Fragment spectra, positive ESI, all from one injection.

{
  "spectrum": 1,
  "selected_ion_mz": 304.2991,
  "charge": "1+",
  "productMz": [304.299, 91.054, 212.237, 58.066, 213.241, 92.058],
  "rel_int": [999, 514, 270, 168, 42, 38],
  "assignment": ["C21H38N+ (precursor)", "C7H7+", "C14H30N+ (loss of C7H8)", "C3H8N+", "", ""]
}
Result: [M]+ of C21H38N; a weak lead is Benzododecinium, CCCCCCCCCCCC[N+](C)(C)Cc1ccccc1 or something close to it. Class: Benzene and substituted derivatives. RT 4.1 min.
Chance of each structure for C21H38N [M]+: Benzododecinium, CCCCCCCCCCCC[N+](C)(C)Cc1ccccc1 54% | other 46%

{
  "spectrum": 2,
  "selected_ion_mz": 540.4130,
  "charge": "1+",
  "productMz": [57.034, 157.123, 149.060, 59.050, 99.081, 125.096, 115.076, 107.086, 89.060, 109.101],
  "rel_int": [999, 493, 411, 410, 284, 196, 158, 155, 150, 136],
  "assignment": ["C3H5O+", "C9H17O2+", "C9H9O2+", "C3H7O+", "C6H11O+", "C8H13O+", "C6H11O2+", "C8H11+", "C4H9O2+", "C8H13+"]
}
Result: Ion C27H58NO9+, likely [M+NH4]+ of C27H54O9; structure open. A better scan would help confirm this. RT 4.0 min.
Chance of each structure for C27H54O9 [M+NH4]+: C=CCOCC(C)OCC(C)OCC(C)OCC(C)OCC(C)OCC(C)OCC(C)OCC(C)O (in silico) 14% | other 86%

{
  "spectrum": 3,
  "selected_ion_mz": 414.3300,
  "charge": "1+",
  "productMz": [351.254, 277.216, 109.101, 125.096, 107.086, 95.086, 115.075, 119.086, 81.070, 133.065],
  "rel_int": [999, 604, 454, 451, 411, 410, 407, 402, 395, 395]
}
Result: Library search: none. No formula scored well. Fragments with one fitting formula: 125.096 C8H13O+, 119.086 C9H11+, 115.075 C6H11O2+, 109.101 C8H13+, 107.086 C8H11+, 95.086 C7H11+, 81.070 C6H9+. RT 4.1 min.

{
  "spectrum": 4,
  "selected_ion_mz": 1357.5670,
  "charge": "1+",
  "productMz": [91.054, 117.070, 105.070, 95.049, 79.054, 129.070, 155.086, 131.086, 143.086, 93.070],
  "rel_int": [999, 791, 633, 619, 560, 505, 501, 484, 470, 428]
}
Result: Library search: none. No formula scored well. Fragments with one fitting formula: 155.086 C12H11+, 143.086 C11H11+, 131.086 C10H11+, 129.070 C10H9+, 117.070 C9H9+, 105.070 C8H9+, 95.049 C6H7O+, 93.070 C7H9+, 91.054 C7H7+, 79.054 C6H7+. Possible markers: 91.054 (benzyl or tropylium). RT 4.0 min.

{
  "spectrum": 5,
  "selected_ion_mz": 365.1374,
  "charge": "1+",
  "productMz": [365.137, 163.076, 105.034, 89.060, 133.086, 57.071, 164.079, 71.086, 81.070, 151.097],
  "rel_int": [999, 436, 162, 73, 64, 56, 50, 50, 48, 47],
  "assignment": ["C20H22NaO5+ (precursor)", "C10H11O2+", "C7H5O+", "", "", "C4H9+", "", "C5H11+", "C6H9+", "C6H15O4+"]
}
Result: Tentative composition C20H22NaO5+. Another ion of the same compound would help confirm this. RT 4.0 min.

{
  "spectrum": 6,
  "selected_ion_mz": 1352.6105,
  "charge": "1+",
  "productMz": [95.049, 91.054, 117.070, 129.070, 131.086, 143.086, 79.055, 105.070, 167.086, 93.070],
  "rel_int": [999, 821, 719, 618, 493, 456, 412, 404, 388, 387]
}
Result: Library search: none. No formula scored well. Fragments with one fitting formula: 143.086 C11H11+, 131.086 C10H11+, 129.070 C10H9+, 117.070 C9H9+, 105.070 C8H9+, 95.049 C6H7O+, 93.070 C7H9+, 91.054 C7H7+, 79.055 C6H7+. Possible markers: 91.054 (benzyl or tropylium). RT 4.0 min.

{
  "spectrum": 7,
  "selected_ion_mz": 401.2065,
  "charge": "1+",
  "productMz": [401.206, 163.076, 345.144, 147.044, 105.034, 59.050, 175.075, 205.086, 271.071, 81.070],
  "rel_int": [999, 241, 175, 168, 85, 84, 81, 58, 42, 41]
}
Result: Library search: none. Tentative formulas, best first: C22H29N2O5+, score 0.54. The first would be C22H28N2O5 as [M+H]+. Under C22H29N2O5+: fragment formulas: 345.144 C18H21N2O5+, 271.071 C14H11N2O4+, 205.086 C12H13O3+, 175.075 C11H11O2+, 163.076 C10H11O2+, 147.044 C9H7O2+, 105.034 C7H5O+, 81.070 C6H9+, 59.050 C3H7O+. Mass differences fit C4H8 to 345.144. RT 4.0 min.

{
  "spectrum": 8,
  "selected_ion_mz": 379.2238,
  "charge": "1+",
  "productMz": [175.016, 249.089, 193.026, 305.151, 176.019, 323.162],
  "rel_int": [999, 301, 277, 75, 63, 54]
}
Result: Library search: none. Tentative formulas, best first: C18H36O6P+, score 0.62. The first would be C18H35O6P as [M+H]+. Under C18H36O6P+: peaks explained: 323.162 C14H28O6P+, 305.151 C14H26O5P+, 249.089 C10H18O5P+, 193.026 C6H10O5P+, 175.016 C6H8O4P+. RT 4.0 min.

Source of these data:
Organism or sample type: Homo sapiens
Mass spectrometer: Q Exactive
Sample: material: oral cavity swab; time: day 6; extract: ethanol-water (9:1); method: C18 reverse phase, positive ESI, Q Exactive
Repository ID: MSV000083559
